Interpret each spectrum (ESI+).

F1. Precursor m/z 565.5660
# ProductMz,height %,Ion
281.294,22,C18H37N2+
282.278,100,C18H36NO+
299.305,24,C18H39N2O+
309.325,25,C20H41N2+
310.310,93,C20H40NO+
327.336,31,C20H43N2O+
What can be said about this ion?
[M+H]+ of C36H72N2O2; probably N-[2-(hexadecanoylamino)ethyl]octadecanamide, CCCCCCCCCCCCCCCCCC(=O)NCCNC(=O)CCCCCCCCCCCCCCC or a near isomer. Likely class: Fatty Acyls. Retention 740 s.
Ranked candidates for C36H72N2O2 [M+H]+: N-[2-(hexadecanoylamino)ethyl]octadecanamide, CCCCCCCCCCCCCCCCCC(=O)NCCNC(=O)CCCCCCCCCCCCCCC 0.73; none of these 0.27

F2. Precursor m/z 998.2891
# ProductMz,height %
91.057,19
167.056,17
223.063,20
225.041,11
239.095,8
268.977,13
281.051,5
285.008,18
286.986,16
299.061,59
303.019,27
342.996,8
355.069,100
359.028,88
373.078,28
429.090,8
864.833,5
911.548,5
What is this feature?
Likely siloxane background ion. Retention 748 s.

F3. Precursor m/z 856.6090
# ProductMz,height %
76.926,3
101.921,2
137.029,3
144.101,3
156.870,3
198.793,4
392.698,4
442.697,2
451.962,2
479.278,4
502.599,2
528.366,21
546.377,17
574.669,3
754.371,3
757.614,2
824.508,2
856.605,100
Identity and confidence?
Low-mass fragments fit 144.101 C7H14NO2+. Retention 764 s.

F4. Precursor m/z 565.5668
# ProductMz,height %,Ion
281.294,23,C18H37N2+
282.278,100,C18H36NO+
299.305,25,C18H39N2O+
309.325,20,C20H41N2+
310.309,94,C20H40NO+
327.336,22,C20H43N2O+
497.285,5,
Which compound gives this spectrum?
[M+H]+ of C36H72N2O2; probably N-[2-(hexadecanoylamino)ethyl]octadecanamide, CCCCCCCCCCCCCCCCCC(=O)NCCNC(=O)CCCCCCCCCCCCCCC or a near isomer. Likely class: Fatty Acyls. Retention 767 s.
Ranked candidates for C36H72N2O2 [M+H]+: N-[2-(hexadecanoylamino)ethyl]octadecanamide, CCCCCCCCCCCCCCCCCC(=O)NCCNC(=O)CCCCCCCCCCCCCCC 0.73; none of these 0.27

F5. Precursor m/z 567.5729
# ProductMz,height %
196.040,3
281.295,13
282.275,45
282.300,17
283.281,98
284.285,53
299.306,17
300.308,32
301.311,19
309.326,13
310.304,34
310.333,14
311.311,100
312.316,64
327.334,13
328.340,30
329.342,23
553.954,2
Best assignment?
The ion is C36H73N2O2+. What was isolated is the M+2 isotope of that ion. Retention 774 s.

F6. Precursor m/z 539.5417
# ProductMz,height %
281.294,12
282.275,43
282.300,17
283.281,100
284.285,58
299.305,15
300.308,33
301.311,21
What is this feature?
Best ion formula, uncertain: C34H69N2O2+. What was isolated is the M+2 isotope of that ion. Retention 776 s.

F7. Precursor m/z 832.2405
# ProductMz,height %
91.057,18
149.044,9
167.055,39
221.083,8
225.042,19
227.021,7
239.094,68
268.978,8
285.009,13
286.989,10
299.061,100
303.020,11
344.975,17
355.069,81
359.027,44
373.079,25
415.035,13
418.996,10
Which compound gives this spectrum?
Likely siloxane background ion. Retention 785 s.

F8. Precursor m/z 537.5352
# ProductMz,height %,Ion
281.295,26,C18H37N2+
282.278,100,C18H36NO+
283.282,18,
299.305,33,C18H39N2O+
300.308,6,
What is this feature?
[M+H]+ of C34H68N2O2; a weak lead is N-[2-(hexadecanoylamino)ethyl]hexadecanamide, CCCCCCCCCCCCCCCC(=O)NCCNC(=O)CCCCCCCCCCCCCCC or something close to it. Likely class: Fatty Acyls. Retention 785 s.
Ranked candidates for C34H68N2O2 [M+H]+: N-[2-(hexadecanoylamino)ethyl]hexadecanamide, CCCCCCCCCCCCCCCC(=O)NCCNC(=O)CCCCCCCCCCCCCCC 0.68; none of these 0.32

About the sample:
Source given for the study: environmental samples
Instrument: LTQ Orbitrap Elite
Material: seawater dissolved organic matter
Extract: PPL solid-phase extraction
Setting: coastal pier, diel sampling
Method: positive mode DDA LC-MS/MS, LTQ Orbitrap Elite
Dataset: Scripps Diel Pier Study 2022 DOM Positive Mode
